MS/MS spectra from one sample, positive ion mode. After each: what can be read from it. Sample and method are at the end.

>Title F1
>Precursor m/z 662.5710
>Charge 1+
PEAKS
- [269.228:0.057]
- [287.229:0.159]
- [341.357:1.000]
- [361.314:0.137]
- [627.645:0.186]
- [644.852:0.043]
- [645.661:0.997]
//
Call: The ion is C41H76NO5+. This scan alone may not settle the call. Some main peaks are unassigned, so the spectrum may be mixed. tR 3730 s.

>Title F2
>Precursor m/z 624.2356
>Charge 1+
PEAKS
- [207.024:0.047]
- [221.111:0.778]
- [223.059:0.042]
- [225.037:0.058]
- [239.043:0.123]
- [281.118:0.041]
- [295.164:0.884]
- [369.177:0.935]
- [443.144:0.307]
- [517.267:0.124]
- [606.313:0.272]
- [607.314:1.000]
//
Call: Reads as siloxane background ion. This scan alone may not settle the call. Confidence 0.93. tR 3728 s.

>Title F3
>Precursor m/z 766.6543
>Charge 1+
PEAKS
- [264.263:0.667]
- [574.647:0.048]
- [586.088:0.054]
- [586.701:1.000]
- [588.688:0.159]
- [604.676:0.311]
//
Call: Best ion formula, uncertain: C46H88NO7+. Some main peaks are unassigned, so the spectrum may be mixed. tR 3710 s.

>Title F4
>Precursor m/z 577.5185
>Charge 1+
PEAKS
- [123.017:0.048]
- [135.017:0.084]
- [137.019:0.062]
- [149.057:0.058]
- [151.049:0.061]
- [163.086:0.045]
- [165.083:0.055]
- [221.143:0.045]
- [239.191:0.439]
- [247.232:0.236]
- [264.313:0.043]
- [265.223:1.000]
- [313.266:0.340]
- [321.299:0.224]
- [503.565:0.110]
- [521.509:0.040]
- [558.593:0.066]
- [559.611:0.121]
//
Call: Best ion formula, uncertain: C37H69O4+. This scan alone may not settle the call. tR 3708 s.

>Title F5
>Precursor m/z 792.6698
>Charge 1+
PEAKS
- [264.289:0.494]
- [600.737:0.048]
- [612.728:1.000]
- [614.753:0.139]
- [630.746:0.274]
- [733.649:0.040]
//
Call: The ion is C48H90NO7+. This scan alone may not settle the call. Some main peaks are unassigned, so the spectrum may be mixed. tR 3713 s.

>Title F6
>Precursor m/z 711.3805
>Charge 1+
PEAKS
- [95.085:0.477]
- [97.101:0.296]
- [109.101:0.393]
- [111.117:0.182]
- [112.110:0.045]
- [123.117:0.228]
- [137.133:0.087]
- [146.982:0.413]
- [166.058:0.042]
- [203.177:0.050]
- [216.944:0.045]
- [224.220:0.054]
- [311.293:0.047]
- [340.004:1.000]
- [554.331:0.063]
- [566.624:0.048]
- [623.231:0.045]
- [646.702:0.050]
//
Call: Low-mass fragments fit 137.133 C10H17+, 123.117 C9H15+, 111.117 C8H15+, 109.101 C8H13+, 97.101 C7H13+, 95.085 C7H11+. tR 3687 s.

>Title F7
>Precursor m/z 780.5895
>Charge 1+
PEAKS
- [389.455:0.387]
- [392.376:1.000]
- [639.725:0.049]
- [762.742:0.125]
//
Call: Best ion formula, uncertain: C45H83NO7P+. Some main peaks are unassigned, so the spectrum may be mixed. tR 3705 s.

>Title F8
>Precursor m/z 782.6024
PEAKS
- [146.982:0.249]
- [184.074:0.693] [C5H15NO4P+]
- [295.319:0.045]
- [389.306:0.530] [C25H41O3+]
- [390.309:1.000]
- [391.312:0.673]
- [392.292:0.120] [C20H43NO4P+]
- [393.296:0.179]
- [394.299:0.096]
- [577.519:0.131] [C37H69O4+]
- [599.500:0.337] [C39H67O4+]
- [723.490:0.219]
//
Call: Best ion formula, uncertain: C45H85NO7P+. This scan alone may not settle the call. Confidence 0.63. tR 3695 s.

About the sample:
Sample origin: Homo sapiens
Mass spectrometer: LTQ Orbitrap Velos
Study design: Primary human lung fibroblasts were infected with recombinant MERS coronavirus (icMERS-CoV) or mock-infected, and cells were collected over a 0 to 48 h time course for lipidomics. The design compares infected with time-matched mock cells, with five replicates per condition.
Run details: method: lipidomics LC-MS/MS, positive mode, HSS T3, LTQ Orbitrap Velos; material: primary lung fibroblasts; treatment: mock infection (no virus); time: 0 h
Dataset: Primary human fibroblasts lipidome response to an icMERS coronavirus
